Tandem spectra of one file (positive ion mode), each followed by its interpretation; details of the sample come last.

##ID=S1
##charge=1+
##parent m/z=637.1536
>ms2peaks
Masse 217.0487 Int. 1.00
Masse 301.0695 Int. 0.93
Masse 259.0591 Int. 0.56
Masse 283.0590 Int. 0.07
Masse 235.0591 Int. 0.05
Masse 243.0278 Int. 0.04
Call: Fragments: 301.0695 C16H13O6+, 259.0591 C14H11O5+, 217.0487 C12H9O4+. Tentative composition C32H29O14+. RT 22.8 min.

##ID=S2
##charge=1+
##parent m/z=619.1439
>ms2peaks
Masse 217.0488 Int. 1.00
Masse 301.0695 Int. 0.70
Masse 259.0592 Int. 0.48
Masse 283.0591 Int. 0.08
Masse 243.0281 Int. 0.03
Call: Tentative composition C32H27O13+. This ion alone may not settle the call. RT 22.8 min.

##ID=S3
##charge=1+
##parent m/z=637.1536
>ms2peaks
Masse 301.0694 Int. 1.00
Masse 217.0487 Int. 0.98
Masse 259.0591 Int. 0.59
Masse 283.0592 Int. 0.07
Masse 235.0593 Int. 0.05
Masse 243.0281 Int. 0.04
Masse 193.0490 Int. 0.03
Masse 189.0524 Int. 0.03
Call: Fragments: 301.0694 C16H13O6+, 283.0592 C16H11O5+, 259.0591 C14H11O5+, 217.0487 C12H9O4+. Tentative composition C32H29O14+. RT 22.7 min.

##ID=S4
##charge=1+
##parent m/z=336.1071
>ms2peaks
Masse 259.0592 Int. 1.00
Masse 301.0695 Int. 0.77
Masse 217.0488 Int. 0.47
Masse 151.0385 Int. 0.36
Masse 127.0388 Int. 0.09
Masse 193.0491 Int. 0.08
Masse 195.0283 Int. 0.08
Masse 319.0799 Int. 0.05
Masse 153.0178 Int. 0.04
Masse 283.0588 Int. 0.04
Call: Fragment formulas: 301.0695 C16H13O6+, 259.0592 C14H11O5+. Likely SEK-4b, Cc1cc(O)cc2c1C(=O)CC(O)(Cc1cc(O)cc(=O)o1)O2 (C16H14O7, [M+NH4]+). Class: Benzopyrans. RT 22.7 min.
Candidates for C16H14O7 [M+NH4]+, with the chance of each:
0.71 SEK-4b, Cc1cc(O)cc2c1C(=O)CC(O)(Cc1cc(O)cc(=O)o1)O2
0.04 CC1(O)CC(=O)c2c(Cc3cc(O)cc(=O)o3)cc(O)cc2O1
0.25 something else

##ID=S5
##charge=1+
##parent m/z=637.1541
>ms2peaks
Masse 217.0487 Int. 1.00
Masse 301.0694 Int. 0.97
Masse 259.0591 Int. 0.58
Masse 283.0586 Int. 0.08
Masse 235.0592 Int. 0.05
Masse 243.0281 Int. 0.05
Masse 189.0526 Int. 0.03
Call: Fragments: 301.0694 C16H13O6+, 217.0487 C12H9O4+. Tentative composition C32H29O14+. RT 22.7 min.

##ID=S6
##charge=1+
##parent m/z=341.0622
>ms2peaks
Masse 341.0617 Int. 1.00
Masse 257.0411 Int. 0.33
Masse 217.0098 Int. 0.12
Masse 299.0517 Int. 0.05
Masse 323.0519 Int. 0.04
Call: Tentatively SEK-4b, Cc1cc(O)cc2c1C(=O)CC(O)(Cc1cc(O)cc(=O)o1)O2 (C16H14O7, [M+Na]+). RT 22.7 min.
Candidates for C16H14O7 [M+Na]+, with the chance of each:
0.66 SEK-4b, Cc1cc(O)cc2c1C(=O)CC(O)(Cc1cc(O)cc(=O)o1)O2
0.34 something else

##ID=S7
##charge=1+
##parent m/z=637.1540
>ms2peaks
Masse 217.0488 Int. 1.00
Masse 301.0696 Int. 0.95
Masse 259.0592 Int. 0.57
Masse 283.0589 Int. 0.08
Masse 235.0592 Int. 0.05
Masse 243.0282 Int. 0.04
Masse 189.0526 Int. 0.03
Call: Fragment formulas: 301.0696 C16H13O6+, 283.0589 C16H11O5+, 259.0592 C14H11O5+, 235.0592 C12H11O5+, 217.0488 C12H9O4+. Tentative composition C32H29O14+. RT 22.7 min.

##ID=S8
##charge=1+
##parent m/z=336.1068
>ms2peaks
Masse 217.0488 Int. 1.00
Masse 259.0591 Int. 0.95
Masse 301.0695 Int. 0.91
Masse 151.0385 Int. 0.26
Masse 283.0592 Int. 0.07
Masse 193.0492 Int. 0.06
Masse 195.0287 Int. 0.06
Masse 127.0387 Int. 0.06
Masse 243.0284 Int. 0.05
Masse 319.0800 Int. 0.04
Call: Tentatively SEK-4b, Cc1cc(O)cc2c1C(=O)CC(O)(Cc1cc(O)cc(=O)o1)O2 (C16H14O7, [M+NH4]+). Class: Benzopyrans. RT 22.8 min.
Candidates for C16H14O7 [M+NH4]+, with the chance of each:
0.69 SEK-4b, Cc1cc(O)cc2c1C(=O)CC(O)(Cc1cc(O)cc(=O)o1)O2
0.04 CC1(O)CC(=O)c2c(Cc3cc(O)cc(=O)o3)cc(O)cc2O1
0.27 something else

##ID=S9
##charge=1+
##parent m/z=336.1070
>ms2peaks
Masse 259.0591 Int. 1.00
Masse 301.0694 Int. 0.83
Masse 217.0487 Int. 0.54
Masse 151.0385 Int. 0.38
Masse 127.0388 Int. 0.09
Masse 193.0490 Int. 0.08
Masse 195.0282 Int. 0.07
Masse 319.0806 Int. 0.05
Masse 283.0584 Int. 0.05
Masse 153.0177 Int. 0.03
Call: Peaks explained: 301.0694 C16H13O6+, 259.0591 C14H11O5+, 217.0487 C12H9O4+. Likely SEK-4b, Cc1cc(O)cc2c1C(=O)CC(O)(Cc1cc(O)cc(=O)o1)O2 (C16H14O7, [M+NH4]+). Class: Benzopyrans. RT 22.7 min.
Candidates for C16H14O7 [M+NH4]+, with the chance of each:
0.70 SEK-4b, Cc1cc(O)cc2c1C(=O)CC(O)(Cc1cc(O)cc(=O)o1)O2
0.04 CC1(O)CC(=O)c2c(Cc3cc(O)cc(=O)o3)cc(O)cc2O1
0.26 something else

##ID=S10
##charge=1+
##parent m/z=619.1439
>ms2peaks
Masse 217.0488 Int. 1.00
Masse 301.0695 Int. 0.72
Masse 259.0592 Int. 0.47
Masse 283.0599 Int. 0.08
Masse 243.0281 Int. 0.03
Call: Tentative composition C32H27O13+. This ion alone may not settle the call. RT 22.7 min.

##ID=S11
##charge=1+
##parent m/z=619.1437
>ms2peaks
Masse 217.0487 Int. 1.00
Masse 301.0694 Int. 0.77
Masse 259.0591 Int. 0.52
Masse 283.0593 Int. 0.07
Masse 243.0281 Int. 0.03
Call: Tentative composition C32H27O13+. This ion alone may not settle the call. RT 22.7 min.

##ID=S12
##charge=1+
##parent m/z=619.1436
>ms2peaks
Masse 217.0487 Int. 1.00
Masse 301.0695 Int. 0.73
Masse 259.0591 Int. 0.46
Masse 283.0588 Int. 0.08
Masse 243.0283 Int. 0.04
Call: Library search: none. Tentative formulas, best first: C32H27O13+ 0.37; C25H32O16P+ 0.29; C30H28NaO13+ 0.11. RT 22.8 min.

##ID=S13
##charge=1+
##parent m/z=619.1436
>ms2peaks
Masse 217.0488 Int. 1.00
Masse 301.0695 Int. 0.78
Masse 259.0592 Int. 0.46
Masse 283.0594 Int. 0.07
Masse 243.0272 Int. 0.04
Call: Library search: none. Tentative formulas, best first: C32H27O13+ 0.41; C30H28NaO13+ 0.11. RT 22.7 min.

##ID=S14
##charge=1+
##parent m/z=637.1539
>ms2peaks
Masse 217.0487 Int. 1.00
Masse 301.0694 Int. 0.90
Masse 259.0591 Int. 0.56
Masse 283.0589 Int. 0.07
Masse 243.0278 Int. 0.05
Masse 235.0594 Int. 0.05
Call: Tentative composition C32H29O14+. RT 22.8 min.

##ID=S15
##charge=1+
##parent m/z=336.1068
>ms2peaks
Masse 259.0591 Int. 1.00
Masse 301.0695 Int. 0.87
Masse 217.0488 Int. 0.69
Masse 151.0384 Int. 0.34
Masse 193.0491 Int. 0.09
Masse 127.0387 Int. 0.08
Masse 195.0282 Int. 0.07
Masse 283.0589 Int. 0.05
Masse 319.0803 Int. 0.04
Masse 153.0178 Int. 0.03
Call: Likely SEK-4b, Cc1cc(O)cc2c1C(=O)CC(O)(Cc1cc(O)cc(=O)o1)O2 (C16H14O7, [M+NH4]+). Class: Benzopyrans. RT 22.7 min.
Candidates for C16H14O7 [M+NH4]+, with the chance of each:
0.70 SEK-4b, Cc1cc(O)cc2c1C(=O)CC(O)(Cc1cc(O)cc(=O)o1)O2
0.04 CC1(O)CC(=O)c2c(Cc3cc(O)cc(=O)o3)cc(O)cc2O1
0.26 something else

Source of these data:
Organism or sample type: Streptomyces coelicolor
MS platform: Diones UltiMate 3000
Study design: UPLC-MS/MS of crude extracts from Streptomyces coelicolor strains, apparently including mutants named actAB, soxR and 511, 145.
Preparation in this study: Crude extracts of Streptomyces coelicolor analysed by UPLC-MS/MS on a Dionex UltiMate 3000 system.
Data set: Streptomyces data August 2019
Tags: Streptomyces
